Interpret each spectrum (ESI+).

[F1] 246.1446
86.096 43 C5H12N+
98.023 15 C4H4NO2+
110.023 37 C5H4NO2+
110.067 13
113.106 35 C6H13N2+
116.067 14
129.103 12 C6H13N2O+
141.102 100 C7H13N2O+
143.116 22
166.086 39 C9H12NO2+
What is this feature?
[M+H]+ of C10H19N3O4; a weak lead is Asn-Leu, CC(C)CC(NC(=O)C(N)CC(N)=O)C(=O)O or something close to it. Likely class: Carboxylic acids and derivatives. It comes off at 0.6 min.
Possible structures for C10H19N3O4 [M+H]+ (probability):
- Asn-Leu, CC(C)CC(NC(=O)C(N)CC(N)=O)C(=O)O 0.63
- Asparaginyl-Isoleucine, CCC(C)C(NC(=O)C(N)CC(N)=O)C(=O)O 0.04
- not listed 0.33

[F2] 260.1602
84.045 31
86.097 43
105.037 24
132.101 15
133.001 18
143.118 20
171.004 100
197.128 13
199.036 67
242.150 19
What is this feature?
Ion formula C11H22N3O4+; adduct and structure open. This scan alone may not settle the call. Some main peaks are unassigned, so the spectrum may be mixed. It comes off at 0.6 min.

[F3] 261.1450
84.045 100 C4H6NO+
84.083 13
86.097 73 C5H12N+
102.055 25 C4H8NO2+
110.071 29
132.102 62 C6H14NO2+
171.006 30
197.130 34
199.036 16
216.124 17
Which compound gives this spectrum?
[M+H]+ of C11H20N2O5; probably gamma-Glutamylleucine, CC(C)CC(NC(=O)CCC(N)C(=O)O)C(=O)O or a near isomer. Likely class: Carboxylic acids and derivatives. This scan alone may not settle the call. It comes off at 0.7 min.
Possible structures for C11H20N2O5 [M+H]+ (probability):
- gamma-Glutamylleucine, CC(C)CC(NC(=O)CCC(N)C(=O)O)C(=O)O 0.39
- gamma-Glu-Ile, CCC(C)C(NC(=O)CCC(N)C(=O)O)C(=O)O 0.04
- CC(C)CC(NC(CCC(N)=O)C(=O)O)C(=O)O 0.03
- not listed 0.54

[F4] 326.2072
70.065 14 C4H8N+
116.070 25 C5H10NO2+
120.081 8 C8H10N+
129.103 13
132.082 8
146.061 9
183.149 11 C10H19N2O+
211.144 8 C11H19N2O2+
213.124 100 C10H17N2O3+
214.126 17
Identity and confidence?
[M+H]+ of C16H27N3O4; a weak lead is Ile-Pro-Pro, CCC(C)C(N)C(=O)N1CCCC1C(=O)N1CCCC1C(=O)O or something close to it. It comes off at 0.7 min.
Possible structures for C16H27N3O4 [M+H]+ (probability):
- Ile-Pro-Pro, CCC(C)C(N)C(=O)N1CCCC1C(=O)N1CCCC1C(=O)O 0.34
- Leu-Pro-Pro, CC(C)CC(N)C(=O)N1CCCC1C(=O)N1CCCC1C(=O)O 0.30
- not listed 0.36

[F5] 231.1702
69.070 16 C5H9+
70.066 18
72.082 5
84.081 7 C5H10N+
86.097 100 C5H12N+
110.070 5
116.071 66 C5H10NO2+
130.051 8
144.062 5
186.112 7 C9H16NO3+
Annotation?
[M+H]+ of C11H22N2O3; a weak lead is H-Ile-Val-OH, CCC(C)C(N)C(=O)NC(C(=O)O)C(C)C or something close to it. Likely class: Carboxylic acids and derivatives. It comes off at 0.8 min.
Possible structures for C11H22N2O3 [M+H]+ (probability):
- H-Ile-Val-OH, CCC(C)C(N)C(=O)NC(C(=O)O)C(C)C 0.11
- Leucylvaline, CC(C)CC(N)C(=O)NC(C(=O)O)C(C)C 0.09
- not listed 0.80

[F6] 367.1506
110.071 41
130.065 23 C9H8N+
144.081 34 C10H10N+
146.061 53
156.078 21
183.092 19 C12H11N2+
188.071 100 C11H10NO2+
223.157 16 C13H21NO2+•
229.097 25 C13H13N2O2+
332.113 17 C17H18NO6+
Annotation?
Tentatively 1-beta-D-Glucopyranosyl-L-tryptophan, NC(Cc1cn(C2OC(CO)C(O)C(O)C2O)c2ccccc12)C(=O)O (C17H22N2O7, [M+H]+). Likely class: Nucleoside and nucleotide analogues. It comes off at 0.8 min.
Possible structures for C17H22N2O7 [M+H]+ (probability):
- 1-beta-D-Glucopyranosyl-L-tryptophan, NC(Cc1cn(C2OC(CO)C(O)C(O)C2O)c2ccccc12)C(=O)O 0.69
- Tryptophan 2-C-mannoside, NC(Cc1c(C2OC(CO)C(O)C(O)C2O)[nH]c2ccccc12)C(=O)O 0.09
- not listed 0.22

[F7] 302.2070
72.082 38
84.081 13 C5H10N+
86.096 89 C5H12N+
110.069 10
114.092 24 C6H12NO+
116.071 19 C5H10NO2+
132.101 17 C6H14NO2+
159.113 100 C7H15N2O2+
185.163 30
189.128 10 C13H17O+
Identity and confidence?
[M+H]+ of C14H27N3O4; a weak lead is Val-Ala-Ile, CCC(C)C(NC(=O)C(C)NC(=O)C(N)C(C)C)C(=O)O or something close to it. Likely class: Polypeptides. It comes off at 0.9 min.

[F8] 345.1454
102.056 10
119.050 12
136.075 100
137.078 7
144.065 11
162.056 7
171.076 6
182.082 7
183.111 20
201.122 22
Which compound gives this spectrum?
Small ions: 171.076 C7H11N2O3+, 144.065 C6H10NO3+. Formula: undetermined. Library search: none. It comes off at 1.0 min.

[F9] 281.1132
84.080 6 C5H10N+
91.053 5
103.052 5
120.081 100 C8H10N+
121.087 12
136.072 5
149.053 7
166.086 21 C9H12NO2+
167.095 6
200.071 13 C12H10NO2+
Identity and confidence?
Tentatively beta-aspartyl-phenylalanine, NC(CC(=O)NC(Cc1ccccc1)C(=O)O)C(=O)O (C13H16N2O5, [M+H]+). It comes off at 1.1 min.
Possible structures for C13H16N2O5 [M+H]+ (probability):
- beta-aspartyl-phenylalanine, NC(CC(=O)NC(Cc1ccccc1)C(=O)O)C(=O)O 0.52
- Asp-Phe, NC(CC(=O)O)C(=O)NC(Cc1ccccc1)C(=O)O 0.06
- not listed 0.42

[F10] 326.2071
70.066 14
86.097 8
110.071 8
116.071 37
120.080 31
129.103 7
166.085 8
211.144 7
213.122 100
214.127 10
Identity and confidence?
Ion formula C16H28N3O4+; adduct and structure open. It comes off at 1.2 min.

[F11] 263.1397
70.066 4 C4H8N+
86.098 6
115.054 5 C9H7+
120.079 5
130.065 5 C9H8N+
142.065 27 C10H8N+
145.077 4
170.060 100 C11H8NO+
171.063 13
188.071 23 C11H10NO2+
What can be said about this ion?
Ion formula probably C14H19N2O3+. This scan alone may not settle the call. It comes off at 1.4 min.

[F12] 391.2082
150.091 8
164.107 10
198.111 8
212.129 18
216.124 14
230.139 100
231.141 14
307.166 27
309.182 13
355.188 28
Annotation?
Ion formula probably C17H31N2O8+. This scan alone may not settle the call. It comes off at 1.5 min.

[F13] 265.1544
103.055 11 C8H7+
120.080 100 C8H10N+
121.084 10
What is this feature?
[M+H]+ of C14H20N2O3; probably Phenylalanylvaline, CC(C)C(NC(=O)C(N)Cc1ccccc1)C(=O)O or a near isomer. Likely class: Carboxylic acids and derivatives. It comes off at 1.6 min.
Possible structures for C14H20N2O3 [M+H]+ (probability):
- Phenylalanylvaline, CC(C)C(NC(=O)C(N)Cc1ccccc1)C(=O)O 0.77
- not listed 0.23

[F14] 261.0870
115.053 4
120.080 9 C8H10N+
142.064 25 C10H8N+
145.077 6
170.060 100 C11H8NO+
171.062 10
188.070 30 C11H10NO2+
Best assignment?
Tentatively O=C(O)C1Cc2c([nH]c3ccccc23)C(C(=O)O)N1 (C13H12N2O4, [M+H]+). It comes off at 1.7 min.
Possible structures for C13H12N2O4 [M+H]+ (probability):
- O=C(O)C1Cc2c([nH]c3ccccc23)C(C(=O)O)N1 0.59
- not listed 0.41

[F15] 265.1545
72.082 34
103.055 5 C8H7+
116.068 6
120.081 100 C8H10N+
121.083 10
146.993 6
149.062 5
166.087 17
192.087 7
Annotation?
[M+H]+ of C14H20N2O3; probably Phenylalanylvaline, CC(C)C(NC(=O)C(N)Cc1ccccc1)C(=O)O or a near isomer. This scan alone may not settle the call. It comes off at 2.1 min.
Possible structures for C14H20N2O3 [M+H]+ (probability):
- Phenylalanylvaline, CC(C)C(NC(=O)C(N)Cc1ccccc1)C(=O)O 0.74
- not listed 0.26

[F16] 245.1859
69.071 7
84.045 16
86.097 100 C5H12N+
87.100 11
132.102 4 C6H14NO2+
182.099 3
197.131 4
Which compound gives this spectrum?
[M+H]+ of C12H24N2O3; probably Leucylleucine, CC(C)CC(N)C(=O)NC(CC(C)C)C(=O)O or a near isomer. It comes off at 2.6 min.
Possible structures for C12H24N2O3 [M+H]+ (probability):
- Leucylleucine, CC(C)CC(N)C(=O)NC(CC(C)C)C(=O)O 0.22
- H-Leu-Ile-OH, CCC(C)C(NC(=O)C(N)CC(C)C)C(=O)O 0.11
- H-Ile-Leu-OH, CCC(C)C(N)C(=O)NC(CC(C)C)C(=O)O 0.06
- Isoleucylisoleucine, CCC(C)C(N)C(=O)NC(C(=O)O)C(C)CC 0.03
- not listed 0.58

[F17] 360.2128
72.082 44 C4H10N+
86.097 56 C5H12N+
102.054 44 C4H8NO2+
110.071 20 C5H8N3+
120.081 23 C8H10N+
132.101 68 C6H14NO2+
197.129 87 C10H17N2O2+
201.123 77 C9H17N2O3+
229.119 39
243.135 100
Identity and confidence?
Ion formula C16H30N3O6+; adduct and structure open. It comes off at 3.2 min.

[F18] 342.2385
70.066 12
84.078 11
86.097 100 C5H12N+
110.074 10
116.071 86 C5H10NO2+
120.079 10
129.101 19 C6H13N2O+
136.077 7
199.179 52 C11H23N2O+
229.153 11
Annotation?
[M+H]+ of C17H31N3O4; a weak lead is Ile-Ile-Pro, CCC(C)C(N)C(=O)NC(C(=O)N1CCCC1C(=O)O)C(C)CC or something close to it. Likely class: Carboxylic acids and derivatives. It comes off at 3.2 min.
Possible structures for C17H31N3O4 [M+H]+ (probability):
- Ile-Ile-Pro, CCC(C)C(N)C(=O)NC(C(=O)N1CCCC1C(=O)O)C(C)CC 0.25
- Ile-Leu-Pro, CCC(C)C(N)C(=O)NC(CC(C)C)C(=O)N1CCCC1C(=O)O 0.08
- Leu-Ile-Pro, CCC(C)C(NC(=O)C(N)CC(C)C)C(=O)N1CCCC1C(=O)O 0.05
- Leu-Leu-Pro, CC(C)CC(N)C(=O)NC(CC(C)C)C(=O)N1CCCC1C(=O)O 0.05
- not listed 0.57

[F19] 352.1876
72.082 7 C4H10N+
110.071 13 C5H8N3+
114.090 9 C6H12NO+
116.070 6 C5H10NO2+
120.080 36 C8H10N+
129.101 7
136.075 15 C8H10NO+
159.112 100 C7H15N2O2+
166.085 13 C9H12NO2+
167.071 9
Best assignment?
[M+H]+ of C17H25N3O5; a weak lead is Ser-Val-Phe, CC(C)C(NC(=O)C(N)CO)C(=O)NC(Cc1ccccc1)C(=O)O or something close to it. This scan alone may not settle the call. It comes off at 3.3 min.
Possible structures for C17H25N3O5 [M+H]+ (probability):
- Ser-Val-Phe, CC(C)C(NC(=O)C(N)CO)C(=O)NC(Cc1ccccc1)C(=O)O 0.51
- not listed 0.49

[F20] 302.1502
110.073 6
114.055 6 C5H8NO2+
116.070 10 C5H10NO2+
129.103 9 C6H13N2O+
130.064 17 C9H8N+
132.080 42 C9H10N+
144.081 15 C10H10N+
159.092 100 C10H11N2+
160.095 13
170.059 14 C11H8NO+
Annotation?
[M+H]+ of C16H19N3O3; probably trp-pro, NC(Cc1c[nH]c2ccccc12)C(=O)N1CCCC1C(=O)O or a near isomer. Likely class: Carboxylic acids and derivatives. This scan alone may not settle the call. It comes off at 3.3 min.
Possible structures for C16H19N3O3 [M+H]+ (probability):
- trp-pro, NC(Cc1c[nH]c2ccccc12)C(=O)N1CCCC1C(=O)O 0.79
- not listed 0.21

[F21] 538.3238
70.065 4 C4H8N+
132.065 8 C5H10NO3+
183.149 14 C10H19N2O+
211.144 27 C11H19N2O2+
212.148 4
229.118 100 C10H17N2O4+
230.122 13
310.212 5 C16H28N3O3+
407.264 5 C21H35N4O4+
538.323 9 precursor
Annotation?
C26H44N5O7+; most likely C26H43N5O7 as [M+H]+. No structure assigned. It comes off at 3.4 min.
Possible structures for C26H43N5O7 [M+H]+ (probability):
- CC(C)CC(N)C(=O)N1CCCC1C(=O)NC(C(=O)N1CCCC1C(=O)N1CC(O)CC1C(=O)O)C(C)C (in silico) 0.11
- not listed 0.89

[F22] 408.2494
86.097 100 C5H12N+
87.100 8
110.072 18 C5H8N3+
120.079 17
129.102 23 C6H13N2O+
136.076 19 C8H10NO+
152.053 12
182.081 14 C9H12NO3+
199.181 33 C11H23N2O+
200.182 7
Which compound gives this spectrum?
[M+H]+ of C21H33N3O5; a weak lead is Ile-Ile-Tyr, CCC(C)C(N)C(=O)NC(C(=O)NC(Cc1ccc(O)cc1)C(=O)O)C(C)CC or something close to it. Likely class: Polypeptides. It comes off at 3.4 min.
Possible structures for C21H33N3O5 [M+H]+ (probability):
- Ile-Ile-Tyr, CCC(C)C(N)C(=O)NC(C(=O)NC(Cc1ccc(O)cc1)C(=O)O)C(C)CC 0.13
- Ile-Leu-Tyr, CCC(C)C(N)C(=O)NC(CC(C)C)C(=O)NC(Cc1ccc(O)cc1)C(=O)O 0.08
- Leu-Leu-Tyr, CC(C)CC(N)C(=O)NC(CC(C)C)C(=O)NC(Cc1ccc(O)cc1)C(=O)O 0.06
- Leu-Ile-Tyr, CCC(C)C(NC(=O)C(N)CC(C)C)C(=O)NC(Cc1ccc(O)cc1)C(=O)O 0.06
- not listed 0.67

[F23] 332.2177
86.096 40 C5H12N+
87.101 4
110.074 4
120.083 3
128.106 13
129.105 6
149.059 6 C9H9O2+
169.124 4
173.128 100 C8H17N2O2+
174.131 10
Best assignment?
[M+H]+ of C15H29N3O5; a weak lead is Ser-Ile-Leu, CCC(C)C(NC(=O)C(N)CO)C(=O)NC(CC(C)C)C(=O)O or something close to it. Likely class: Carboxylic acids and derivatives. It comes off at 3.4 min.
Possible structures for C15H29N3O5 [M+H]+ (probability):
- Ser-Ile-Ile, CCC(C)C(NC(=O)C(NC(=O)C(N)CO)C(C)CC)C(=O)O 0.16
- Ser-Ile-Leu, CCC(C)C(NC(=O)C(N)CO)C(=O)NC(CC(C)C)C(=O)O 0.10
- Ser-Leu-Leu, CC(C)CC(NC(=O)C(CC(C)C)NC(=O)C(N)CO)C(=O)O 0.04
- Ser-Leu-Ile, CCC(C)C(NC(=O)C(CC(C)C)NC(=O)C(N)CO)C(=O)O 0.04
- not listed 0.66

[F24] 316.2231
86.097 94 C5H12N+
127.085 9
144.080 100 C10H10N+
145.085 11
146.061 22
156.083 10
157.134 82 C8H17N2O+
171.091 15 C11H11N2+
182.060 9
188.070 83
Which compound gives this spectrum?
C15H30N3O4+; most likely C15H29N3O4 as [M+H]+. No structure assigned. This scan alone may not settle the call. It comes off at 3.4 min.
Possible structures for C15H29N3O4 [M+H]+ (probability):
- Ala-Leu-Leu, CC(C)CC(NC(=O)C(CC(C)C)NC(=O)C(C)N)C(=O)O 0.10
- Ala-Leu-Ile, CCC(C)C(NC(=O)C(CC(C)C)NC(=O)C(C)N)C(=O)O 0.04
- Ala-Ile-Ile, CCC(C)C(NC(=O)C(NC(=O)C(C)N)C(C)CC)C(=O)O 0.03
- Ala-Ile-Leu, CCC(C)C(NC(=O)C(C)N)C(=O)NC(CC(C)C)C(=O)O 0.03
- not listed 0.80

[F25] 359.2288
86.098 26
129.102 13 C6H13N2O+
141.101 31
155.119 14 C8H15N2O+
156.101 30 C8H14NO2+
166.084 11
183.113 23 C9H15N2O2+
188.070 11 C11H10NO2+
200.140 24
201.123 100 C9H17N2O3+
What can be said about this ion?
[M+H]+ of C16H30N4O5; a weak lead is Asn-Ile-Leu, CCC(C)C(NC(=O)C(N)CC(N)=O)C(=O)NC(CC(C)C)C(=O)O or something close to it. Likely class: Polypeptides. It comes off at 3.4 min.

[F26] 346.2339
74.061 10
86.097 100 C5H12N+
110.071 8 C5H8N3+
132.102 25 C6H14NO2+
142.122 21 C8H16NO+
187.144 38 C9H19N2O2+
188.144 7
199.181 10 C11H23N2O+
215.138 15 C10H19N2O3+
233.149 47 C10H21N2O4+
Identity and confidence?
[M+H]+ of C16H31N3O5; a weak lead is Thr-Leu-Ile, CCC(C)C(NC(=O)C(CC(C)C)NC(=O)C(N)C(C)O)C(=O)O or something close to it. It comes off at 3.6 min.

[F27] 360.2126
86.098 33
120.081 27 C8H10N+
129.100 16
141.102 16 C7H13N2O+
143.121 12
156.101 28 C8H14NO2+
158.100 36
201.123 100 C9H17N2O3+
203.122 18
215.139 16 C10H19N2O3+
What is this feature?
[M+H]+ of C16H29N3O6; a weak lead is Asp-Leu-Ile, CCC(C)C(NC(=O)C(CC(C)C)NC(=O)C(N)CC(=O)O)C(=O)O or something close to it. Likely class: Polypeptides. This scan alone may not settle the call. It comes off at 3.6 min.
Possible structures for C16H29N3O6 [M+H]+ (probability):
- Asp-Ile-Ile, CCC(C)C(NC(=O)C(NC(=O)C(N)CC(=O)O)C(C)CC)C(=O)O 0.10
- Asp-Leu-Ile, CCC(C)C(NC(=O)C(CC(C)C)NC(=O)C(N)CC(=O)O)C(=O)O 0.07
- Asp-Leu-Leu, CC(C)CC(NC(=O)C(CC(C)C)NC(=O)C(N)CC(=O)O)C(=O)O 0.07
- Asp-Ile-Leu, CCC(C)C(NC(=O)C(N)CC(=O)O)C(=O)NC(CC(C)C)C(=O)O 0.07
- not listed 0.69

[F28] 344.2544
70.066 6
86.097 100 C5H12N+
87.100 8
132.101 8 C6H14NO2+
183.111 7
185.165 24 C10H21N2O+
187.146 7
199.179 26 C11H23N2O+
229.156 22
231.170 12 C11H23N2O3+
Best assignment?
[M+H]+ of C17H33N3O4; a weak lead is Leu-Val-Ile, CCC(C)C(NC(=O)C(NC(=O)C(N)CC(C)C)C(C)C)C(=O)O or something close to it. It comes off at 3.7 min.

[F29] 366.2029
86.097 44 C5H12N+
110.072 16 C5H8N3+
119.086 9 C9H11+
120.080 53 C8H10N+
128.107 19 C7H14NO+
136.061 14 C4H10NO4+
166.086 24 C9H12NO2+
173.128 100 C8H17N2O2+
174.130 10
310.209 10
Identity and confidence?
C18H28N3O5+; most likely C18H27N3O5 as [M+H]+. No structure assigned. Likely class: Polypeptides. It comes off at 3.7 min.
Possible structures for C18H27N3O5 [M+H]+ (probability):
- Ser-Leu-Phe, CC(C)CC(NC(=O)C(N)CO)C(=O)NC(Cc1ccccc1)C(=O)O 0.21
- Ser-Ile-Phe, CCC(C)C(NC(=O)C(N)CO)C(=O)NC(Cc1ccccc1)C(=O)O 0.05
- Leu-Ser-Phe, CC(C)CC(N)C(=O)NC(CO)C(=O)NC(Cc1ccccc1)C(=O)O 0.03
- not listed 0.71

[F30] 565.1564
283.058 22
313.071 100 C17H13O6+
314.076 18
337.071 23 C19H13O6+
379.079 14
397.091 33 C21H17O8+
415.103 55 C21H19O9+
433.114 76
434.115 18
565.154 25 precursor
What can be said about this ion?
[M+H]+ of C26H28O14; a weak lead is O=c1cc(-c2ccc(O)cc2)oc2c(C3OC(CO)C(O)C(O)C3OC3OC(CO)C(O)C3O)c(O)cc(O)c12 or something close to it. Likely class: Flavonoids. It comes off at 3.7 min.
Possible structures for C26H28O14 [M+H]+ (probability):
- Isovitexin 2''-O-arabinoside, O=c1cc(-c2ccc(O)cc2)oc2cc(O)c(C3OC(CO)C(O)C(O)C3OC3OCC(O)C(O)C3O)c(O)c12 0.10
- O=c1cc(-c2ccc(O)cc2)oc2c(C3OC(CO)C(O)C(O)C3OC3OCC(O)C(O)C3O)c(O)cc(O)c12 0.06
- O=c1cc(-c2ccc(O)cc2)oc2c(C3OC(CO)C(O)C(O)C3OC3OC(CO)C(O)C3O)c(O)cc(O)c12 0.04
- not listed 0.80

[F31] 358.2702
86.097 100 C5H12N+
87.098 5
120.080 3
129.102 4
132.104 4
199.180 50 C11H23N2O+
200.180 5
227.176 8
245.185 16 C12H25N2O3+
What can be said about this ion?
C18H36N3O4+; most likely C18H35N3O4 as [M+H]+. No structure assigned. It comes off at 3.9 min.
Possible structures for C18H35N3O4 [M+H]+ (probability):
- Leu-leu-leu, CC(C)CC(N)C(=O)NC(CC(C)C)C(=O)NC(CC(C)C)C(=O)O 0.15
- Ile-Ile-Ile, CCC(C)C(N)C(=O)NC(C(=O)NC(C(=O)O)C(C)CC)C(C)CC 0.04
- not listed 0.81

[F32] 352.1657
120.082 11
130.065 26 C9H8N+
132.081 31 C9H10N+
144.081 61 C10H10N+
146.059 22
159.091 100 C10H11N2+
160.093 9
170.059 13 C11H8NO+
182.060 16 C12H8NO+
200.070 14 C12H10NO2+
What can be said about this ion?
[M+H]+ of C20H21N3O3; probably Trp-Phe, NC(Cc1c[nH]c2ccccc12)C(=O)NC(Cc1ccccc1)C(=O)O or a near isomer. Likely class: Carboxylic acids and derivatives. It comes off at 4.0 min.
Possible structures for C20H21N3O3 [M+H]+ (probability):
- Trp-Phe, NC(Cc1c[nH]c2ccccc12)C(=O)NC(Cc1ccccc1)C(=O)O 0.85
- H-phe-trp-oh, NC(Cc1ccccc1)C(=O)NC(Cc1c[nH]c2ccccc12)C(=O)O 0.03
- not listed 0.12

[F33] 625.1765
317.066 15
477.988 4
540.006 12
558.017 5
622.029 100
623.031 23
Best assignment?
Ion formula C28H33O16+; adduct and structure open. Some main peaks are unassigned, so the spectrum may be mixed. It comes off at 4.0 min.

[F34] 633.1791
153.018 3 C7H5O4+
303.086 16 C16H15O6+
304.089 5
325.073 4 C9H18NaO11+
331.101 13 C14H19O9+
377.060 2
395.068 3
476.117 5 C19H24O14+•
483.114 4 C21H23O13+
633.180 100 precursor
Annotation?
[M+Na]+ of C28H34O15; probably Neohesperidin, COc1ccc(C2CC(=O)c3c(O)cc(OC4OC(CO)C(O)C(O)C4OC4OC(C)C(O)C(O)C4O)cc3O2)cc1O or a near isomer. Likely class: Flavonoids. It comes off at 4.1 min.
Possible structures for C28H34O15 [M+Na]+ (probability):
- Neohesperidin, COc1ccc(C2CC(=O)c3c(O)cc(OC4OC(CO)C(O)C(O)C4OC4OC(C)C(O)C(O)C4O)cc3O2)cc1O 0.09
- Hesperidin, COc1ccc(C2CC(=O)c3c(O)cc(OC4OC(COC5OC(C)C(O)C(O)C5O)C(O)C(O)C4O)cc3O2)cc1O 0.06
- COc1cc(C2CC(=O)c3c(O)cc(OC4OC(CO)C(O)C(O)C4OC4OC(C)C(O)C(O)C4O)cc3O2)ccc1O 0.06
- COc1ccc(C=CC(=O)c2c(O)cc(OC3OC(CO)C(O)C(O)C3OC3OC(C)C(O)C(O)C3O)cc2O)cc1O 0.06
- Clematin, COc1cc(C2CC(=O)c3c(O)cc(OC4OC(COC5OC(C)C(O)C(O)C5O)C(O)C(O)C4O)cc3O2)ccc1O 0.04
- not listed 0.69

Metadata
Source given for the study: food metagenome
MS platform: maXis
Study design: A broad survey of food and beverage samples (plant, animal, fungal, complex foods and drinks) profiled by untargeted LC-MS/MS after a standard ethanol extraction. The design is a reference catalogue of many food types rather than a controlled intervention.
Run details: method: C18 reverse phase UHPLC, ESI positive, Bruker maXis impact HD; food category: food_source_plant; material: Cabbage_red_raw; extract: ethanol-water (19:1); setting: solid material, frozen
Dataset: GFOP - Food - Beverage - Data set 1
Accession: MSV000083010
